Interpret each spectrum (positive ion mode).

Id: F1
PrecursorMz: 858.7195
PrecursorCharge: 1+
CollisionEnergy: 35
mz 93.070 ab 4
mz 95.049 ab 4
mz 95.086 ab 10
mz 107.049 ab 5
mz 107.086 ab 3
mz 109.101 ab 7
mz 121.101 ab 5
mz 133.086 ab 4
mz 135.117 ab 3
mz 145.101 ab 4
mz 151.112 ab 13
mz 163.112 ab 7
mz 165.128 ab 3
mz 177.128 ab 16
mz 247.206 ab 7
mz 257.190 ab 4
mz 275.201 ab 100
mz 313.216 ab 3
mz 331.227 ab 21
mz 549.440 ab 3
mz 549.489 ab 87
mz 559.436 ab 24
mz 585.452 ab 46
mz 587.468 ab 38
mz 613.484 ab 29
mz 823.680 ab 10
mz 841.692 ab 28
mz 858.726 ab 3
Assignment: Tentative composition C53H96NO7+. RT = 11.3 min.
Peak formulas, by exact mass: m/z 858.726 precursor; m/z 841.692 C53H93O7+ loss of NH3; m/z 823.680 C53H91O6+ loss of H2O + NH3; m/z 613.484 C39H65O5+; m/z 587.468 C37H63O5+; m/z 585.452 C37H61O5+; m/z 559.436 C35H59O5+; m/z 549.489 C35H65O4+; m/z 331.227 C21H31O3+; m/z 275.201 C18H27O2+; m/z 257.190 C18H25O+; m/z 247.206 C17H27O+; m/z 177.128 C12H17O+; m/z 163.112 C11H15O+; m/z 151.112 C10H15O+; m/z 109.101 C8H13+; m/z 107.049 C7H7O+; m/z 95.086 C7H11+

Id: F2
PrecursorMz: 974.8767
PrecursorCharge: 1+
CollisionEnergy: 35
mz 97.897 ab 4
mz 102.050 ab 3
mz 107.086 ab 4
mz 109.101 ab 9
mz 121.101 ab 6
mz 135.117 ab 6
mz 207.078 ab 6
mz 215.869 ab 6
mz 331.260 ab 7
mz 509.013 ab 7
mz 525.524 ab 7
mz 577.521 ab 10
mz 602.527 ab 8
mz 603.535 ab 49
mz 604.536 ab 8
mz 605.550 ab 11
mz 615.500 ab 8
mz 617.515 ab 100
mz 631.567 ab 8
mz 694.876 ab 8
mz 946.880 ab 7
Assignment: Fragments with one fitting formula: 109.101 C8H13+. No formula scored well. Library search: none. RT = 11.3 min

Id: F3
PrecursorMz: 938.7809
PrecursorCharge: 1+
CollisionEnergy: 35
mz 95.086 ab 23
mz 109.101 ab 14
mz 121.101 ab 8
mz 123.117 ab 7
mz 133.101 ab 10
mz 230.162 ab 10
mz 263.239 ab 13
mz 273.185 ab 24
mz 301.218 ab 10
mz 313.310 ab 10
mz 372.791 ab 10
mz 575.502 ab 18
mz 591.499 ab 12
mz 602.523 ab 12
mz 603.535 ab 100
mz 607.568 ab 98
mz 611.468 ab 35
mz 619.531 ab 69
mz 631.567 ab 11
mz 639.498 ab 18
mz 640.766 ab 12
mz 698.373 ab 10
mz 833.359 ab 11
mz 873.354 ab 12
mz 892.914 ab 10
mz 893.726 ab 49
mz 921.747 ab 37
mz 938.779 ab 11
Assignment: Fragments with one fitting formula: 133.101 C10H13+, 123.117 C9H15+, 109.101 C8H13+, 95.086 C7H11+. No formula scored well. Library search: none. RT = 11.5 min

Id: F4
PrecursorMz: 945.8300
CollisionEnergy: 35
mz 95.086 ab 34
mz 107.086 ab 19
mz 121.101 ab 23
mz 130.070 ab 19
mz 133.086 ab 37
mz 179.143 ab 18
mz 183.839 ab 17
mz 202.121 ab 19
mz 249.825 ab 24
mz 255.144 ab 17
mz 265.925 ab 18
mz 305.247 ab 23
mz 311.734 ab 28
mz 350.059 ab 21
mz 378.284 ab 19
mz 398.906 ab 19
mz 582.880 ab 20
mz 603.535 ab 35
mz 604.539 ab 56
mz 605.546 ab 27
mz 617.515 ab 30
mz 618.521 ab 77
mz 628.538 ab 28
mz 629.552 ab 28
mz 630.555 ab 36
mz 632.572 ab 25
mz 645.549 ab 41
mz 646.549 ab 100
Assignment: Tentative composition C59H110NO7+. The selected precursor is its M+1 isotope peak. RT = 11.5 min

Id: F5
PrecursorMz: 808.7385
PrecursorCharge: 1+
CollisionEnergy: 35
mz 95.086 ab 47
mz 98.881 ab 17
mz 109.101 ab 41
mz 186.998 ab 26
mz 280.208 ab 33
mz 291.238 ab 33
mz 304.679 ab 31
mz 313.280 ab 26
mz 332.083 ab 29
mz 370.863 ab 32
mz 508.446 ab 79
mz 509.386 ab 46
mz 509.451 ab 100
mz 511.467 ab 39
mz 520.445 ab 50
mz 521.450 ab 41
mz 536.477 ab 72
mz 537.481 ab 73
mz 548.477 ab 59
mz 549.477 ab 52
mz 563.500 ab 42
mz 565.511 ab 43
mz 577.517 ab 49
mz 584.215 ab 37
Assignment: Ion formula C50H98NO6+; adduct and structure open. RT = 11.6 min

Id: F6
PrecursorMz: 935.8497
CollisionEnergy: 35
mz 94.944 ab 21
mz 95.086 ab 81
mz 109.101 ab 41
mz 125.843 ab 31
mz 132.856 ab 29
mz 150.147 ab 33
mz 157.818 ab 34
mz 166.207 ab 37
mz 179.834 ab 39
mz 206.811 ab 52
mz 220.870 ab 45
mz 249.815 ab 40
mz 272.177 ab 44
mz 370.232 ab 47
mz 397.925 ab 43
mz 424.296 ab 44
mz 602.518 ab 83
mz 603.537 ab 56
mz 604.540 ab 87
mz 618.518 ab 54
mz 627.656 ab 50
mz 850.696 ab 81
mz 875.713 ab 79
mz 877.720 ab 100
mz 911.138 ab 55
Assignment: Fragments with one fitting formula: 109.101 C8H13+, 95.086 C7H11+. No formula scored well. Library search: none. RT = 11.7 min

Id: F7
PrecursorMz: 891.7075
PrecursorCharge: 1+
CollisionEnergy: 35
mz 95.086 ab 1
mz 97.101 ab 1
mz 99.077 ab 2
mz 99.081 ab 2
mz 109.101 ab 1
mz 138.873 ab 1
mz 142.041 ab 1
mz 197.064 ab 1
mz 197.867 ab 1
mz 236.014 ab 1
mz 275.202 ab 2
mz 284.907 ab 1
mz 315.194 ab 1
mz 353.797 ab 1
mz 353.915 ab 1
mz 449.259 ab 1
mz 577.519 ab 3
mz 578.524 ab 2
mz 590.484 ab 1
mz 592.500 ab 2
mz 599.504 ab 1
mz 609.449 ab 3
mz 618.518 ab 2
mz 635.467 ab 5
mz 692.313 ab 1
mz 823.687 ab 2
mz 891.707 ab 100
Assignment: Tentative composition C55H96NaO7+. RT = 11.8 min.
Peak formulas, by exact mass: m/z 891.707 precursor; m/z 635.467 C39H64NaO5+; m/z 599.504 C39H67O4+; m/z 315.194 C18H28NaO3+; m/z 275.202 C18H27O2+; m/z 142.041 C10H6O+•; m/z 109.101 C8H13+; m/z 99.081 C6H11O+; m/z 97.101 C7H13+; m/z 95.086 C7H11+

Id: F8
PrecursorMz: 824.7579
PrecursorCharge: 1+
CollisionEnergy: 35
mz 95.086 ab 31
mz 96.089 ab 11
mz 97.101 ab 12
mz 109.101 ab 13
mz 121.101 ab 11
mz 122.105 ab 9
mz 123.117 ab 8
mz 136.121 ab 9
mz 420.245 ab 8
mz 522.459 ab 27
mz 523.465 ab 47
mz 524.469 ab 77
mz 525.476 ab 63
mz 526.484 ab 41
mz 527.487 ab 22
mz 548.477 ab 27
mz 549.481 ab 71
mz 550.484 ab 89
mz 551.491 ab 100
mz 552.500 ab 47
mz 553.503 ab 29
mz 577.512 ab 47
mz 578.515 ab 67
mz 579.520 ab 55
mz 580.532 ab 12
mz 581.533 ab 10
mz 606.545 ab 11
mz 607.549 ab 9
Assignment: Fragments with one fitting formula: 123.117 C9H15+, 109.101 C8H13+, 97.101 C7H13+, 95.086 C7H11+. No formula scored well. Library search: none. RT = 12.0 min

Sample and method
Organism or sample type: Homo sapiens
MS platform: Obitrap ID-X Tribrid
Material: tibial bone
Time: 2-10 days (fresh, pre-placement)
Method: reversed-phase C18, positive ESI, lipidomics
Decomposition stage: Fresh
Clinical group: deceased body donor
Dataset: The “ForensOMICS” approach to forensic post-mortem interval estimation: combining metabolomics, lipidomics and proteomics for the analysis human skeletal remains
